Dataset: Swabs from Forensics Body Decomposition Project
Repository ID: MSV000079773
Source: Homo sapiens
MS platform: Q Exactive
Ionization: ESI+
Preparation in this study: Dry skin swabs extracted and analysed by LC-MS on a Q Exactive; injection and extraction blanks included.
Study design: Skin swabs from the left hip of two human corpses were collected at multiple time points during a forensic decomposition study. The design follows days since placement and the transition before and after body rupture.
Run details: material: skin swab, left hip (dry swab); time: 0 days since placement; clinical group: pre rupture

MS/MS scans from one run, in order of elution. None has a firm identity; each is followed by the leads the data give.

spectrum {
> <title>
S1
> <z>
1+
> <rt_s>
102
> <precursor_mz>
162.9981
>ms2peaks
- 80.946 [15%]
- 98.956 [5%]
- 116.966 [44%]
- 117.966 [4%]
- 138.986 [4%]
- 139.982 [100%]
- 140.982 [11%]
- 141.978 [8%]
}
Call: Reads as inorganic or metal-containing ion.

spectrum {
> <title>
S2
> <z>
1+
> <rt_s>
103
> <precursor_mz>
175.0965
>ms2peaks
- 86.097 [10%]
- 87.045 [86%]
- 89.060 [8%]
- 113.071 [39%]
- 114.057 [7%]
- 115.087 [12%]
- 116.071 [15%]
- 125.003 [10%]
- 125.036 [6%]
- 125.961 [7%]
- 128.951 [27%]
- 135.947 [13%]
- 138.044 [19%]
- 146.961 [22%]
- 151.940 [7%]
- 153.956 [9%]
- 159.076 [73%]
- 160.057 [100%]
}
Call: Likely formula C8H14O4 ([M+H]+, ion C8H15O4+). Much of the strong signal is not assigned to this ion.

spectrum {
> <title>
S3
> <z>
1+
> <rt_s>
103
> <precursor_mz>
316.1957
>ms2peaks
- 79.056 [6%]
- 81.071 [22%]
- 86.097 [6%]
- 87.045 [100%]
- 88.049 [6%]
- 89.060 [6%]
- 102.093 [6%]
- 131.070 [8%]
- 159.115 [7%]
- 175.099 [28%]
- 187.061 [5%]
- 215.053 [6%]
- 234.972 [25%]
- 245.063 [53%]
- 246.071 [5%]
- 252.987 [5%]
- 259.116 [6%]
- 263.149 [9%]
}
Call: Fragments with one fitting formula: 89.060 C4H9O2+, 87.045 C4H7O2+, 86.097 C5H12N+, 81.071 C6H9+.

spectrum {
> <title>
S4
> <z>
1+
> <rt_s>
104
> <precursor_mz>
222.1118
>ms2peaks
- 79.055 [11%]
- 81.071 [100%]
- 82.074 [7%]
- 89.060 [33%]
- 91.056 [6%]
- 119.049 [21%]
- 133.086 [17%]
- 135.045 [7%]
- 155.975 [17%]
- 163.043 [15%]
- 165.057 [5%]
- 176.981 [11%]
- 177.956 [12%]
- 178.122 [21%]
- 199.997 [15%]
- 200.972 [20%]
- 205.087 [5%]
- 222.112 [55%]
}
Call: Likely formula C12H15NO3 ([M+H]+, ion C12H16NO3+). A better scan would help confirm this.

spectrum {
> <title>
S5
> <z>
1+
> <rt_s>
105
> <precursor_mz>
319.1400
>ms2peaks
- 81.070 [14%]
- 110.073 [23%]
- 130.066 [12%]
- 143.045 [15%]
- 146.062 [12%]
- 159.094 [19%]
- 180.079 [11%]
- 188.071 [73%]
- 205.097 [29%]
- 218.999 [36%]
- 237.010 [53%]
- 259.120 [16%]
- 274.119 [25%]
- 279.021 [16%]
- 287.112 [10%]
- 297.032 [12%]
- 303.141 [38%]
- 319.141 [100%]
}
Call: Ion formula probably C15H19N4O4+.
Possible structures for C15H18N4O4 [M+H]+ (probability): 17% NCC(=O)NCC(=O)NC(Cc1c[nH]c2ccccc12)C(=O)O | 6% Asn-Trp, NC(=O)CC(N)C(=O)NC(Cc1c[nH]c2ccccc12)C(=O)O | 5% CC(NC(N)=O)C(=O)NC(Cc1c[nH]c2ccccc12)C(=O)O (in silico) | 72% other

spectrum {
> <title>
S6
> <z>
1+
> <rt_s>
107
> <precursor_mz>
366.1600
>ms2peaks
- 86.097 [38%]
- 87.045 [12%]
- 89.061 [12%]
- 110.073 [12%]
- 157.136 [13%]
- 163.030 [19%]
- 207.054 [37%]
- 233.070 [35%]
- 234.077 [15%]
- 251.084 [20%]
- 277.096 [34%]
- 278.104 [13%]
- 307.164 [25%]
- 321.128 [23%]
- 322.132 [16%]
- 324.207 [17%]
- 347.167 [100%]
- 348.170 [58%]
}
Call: Fragments with one fitting formula: 87.045 C4H7O2+, 86.097 C5H12N+.

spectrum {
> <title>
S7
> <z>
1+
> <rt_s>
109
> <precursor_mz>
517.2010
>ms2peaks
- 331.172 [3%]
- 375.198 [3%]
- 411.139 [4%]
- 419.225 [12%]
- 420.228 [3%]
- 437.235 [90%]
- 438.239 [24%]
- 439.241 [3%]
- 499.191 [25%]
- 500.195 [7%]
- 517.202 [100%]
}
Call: Likely formula C18H39O13P ([M+Na]+, ion C18H39NaO13P+).
Possible structures for C18H39O13P [M+Na]+ (probability): 16% O=P(O)(O)OCCOCCOCCOCCOCCOCCOCCOCCOCCO (in silico) | 84% other

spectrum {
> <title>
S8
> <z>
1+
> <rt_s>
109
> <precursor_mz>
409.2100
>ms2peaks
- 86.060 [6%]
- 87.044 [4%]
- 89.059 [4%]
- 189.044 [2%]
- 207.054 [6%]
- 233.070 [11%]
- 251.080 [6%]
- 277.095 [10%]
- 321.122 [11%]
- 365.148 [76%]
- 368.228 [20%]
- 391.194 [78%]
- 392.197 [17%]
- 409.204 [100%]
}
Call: Fragments with one fitting formula: 89.059 C4H9O2+, 86.060 C4H8NO+.

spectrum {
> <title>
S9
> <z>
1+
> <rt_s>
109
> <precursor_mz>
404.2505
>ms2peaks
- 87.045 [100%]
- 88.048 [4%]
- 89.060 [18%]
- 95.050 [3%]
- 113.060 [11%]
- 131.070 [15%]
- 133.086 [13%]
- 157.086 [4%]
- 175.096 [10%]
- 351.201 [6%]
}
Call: Fragments with one fitting formula: 89.060 C4H9O2+, 87.045 C4H7O2+.

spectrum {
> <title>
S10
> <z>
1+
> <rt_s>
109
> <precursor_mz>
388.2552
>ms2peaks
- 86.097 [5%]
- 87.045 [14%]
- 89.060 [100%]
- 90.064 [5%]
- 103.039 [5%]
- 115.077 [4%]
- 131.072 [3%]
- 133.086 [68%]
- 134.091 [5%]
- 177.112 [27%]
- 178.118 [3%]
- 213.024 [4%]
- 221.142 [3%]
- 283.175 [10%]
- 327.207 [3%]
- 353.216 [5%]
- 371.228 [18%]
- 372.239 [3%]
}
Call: [M+NH4]+ of C16H34O9, probably Octaethylene glycol, OCCOCCOCCOCCOCCOCCOCCOCCO.
Possible structures for C16H34O9 [M+NH4]+ (probability): 87% Octaethylene glycol, OCCOCCOCCOCCOCCOCCOCCOCCO | 13% other

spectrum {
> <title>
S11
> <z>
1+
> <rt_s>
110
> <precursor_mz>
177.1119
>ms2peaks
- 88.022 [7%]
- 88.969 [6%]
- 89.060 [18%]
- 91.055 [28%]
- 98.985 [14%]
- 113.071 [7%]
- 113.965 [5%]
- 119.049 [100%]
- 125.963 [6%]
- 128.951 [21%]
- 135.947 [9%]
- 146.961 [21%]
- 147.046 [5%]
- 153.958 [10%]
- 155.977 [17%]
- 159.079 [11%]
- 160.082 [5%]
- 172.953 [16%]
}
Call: Ion formula probably C8H17O4+. Possibly formed in the source. Much of the strong signal is not assigned to this ion.

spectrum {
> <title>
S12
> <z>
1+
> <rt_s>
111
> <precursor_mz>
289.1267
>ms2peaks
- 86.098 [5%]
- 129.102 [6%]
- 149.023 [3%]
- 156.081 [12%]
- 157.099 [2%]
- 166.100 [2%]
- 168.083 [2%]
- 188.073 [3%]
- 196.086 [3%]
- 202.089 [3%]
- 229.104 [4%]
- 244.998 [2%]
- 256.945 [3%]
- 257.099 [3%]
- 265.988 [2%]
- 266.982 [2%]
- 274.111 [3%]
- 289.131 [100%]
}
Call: Not annotated.

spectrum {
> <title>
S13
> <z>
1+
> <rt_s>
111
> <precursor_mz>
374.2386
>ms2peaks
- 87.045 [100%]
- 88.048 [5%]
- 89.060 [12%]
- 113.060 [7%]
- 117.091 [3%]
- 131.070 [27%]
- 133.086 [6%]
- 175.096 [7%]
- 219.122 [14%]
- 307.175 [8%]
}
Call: Ion formula probably C15H36NO9+.
Possible structures for C15H32O9 [M+NH4]+ (probability): 41% COC(O)COCCOCCOCCOCCOCCOCCO | 59% other

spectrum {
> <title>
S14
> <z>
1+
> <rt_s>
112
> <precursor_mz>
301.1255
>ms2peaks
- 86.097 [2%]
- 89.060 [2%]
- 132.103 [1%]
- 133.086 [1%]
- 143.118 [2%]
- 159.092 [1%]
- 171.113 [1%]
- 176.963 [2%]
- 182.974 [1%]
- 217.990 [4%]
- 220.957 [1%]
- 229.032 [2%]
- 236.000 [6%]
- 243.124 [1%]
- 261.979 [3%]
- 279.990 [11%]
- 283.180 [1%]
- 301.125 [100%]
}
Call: Fragments with one fitting formula: 159.092 C10H11N2+, 89.060 C4H9O2+, 86.097 C5H12N+.

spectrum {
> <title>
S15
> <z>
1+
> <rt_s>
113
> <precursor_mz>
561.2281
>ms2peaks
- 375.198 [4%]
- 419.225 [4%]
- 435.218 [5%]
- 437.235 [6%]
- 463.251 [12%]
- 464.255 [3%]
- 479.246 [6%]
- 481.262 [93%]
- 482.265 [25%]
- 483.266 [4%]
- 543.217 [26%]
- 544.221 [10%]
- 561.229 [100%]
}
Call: Likely formula C20H43O14P ([M+Na]+, ion C20H43NaO14P+).
Possible structures for C20H43O14P [M+Na]+ (probability): 16% O=P(O)(O)OCCOCCOCCOCCOCCOCCOCCOCCOCCOCCO (in silico) | 84% other
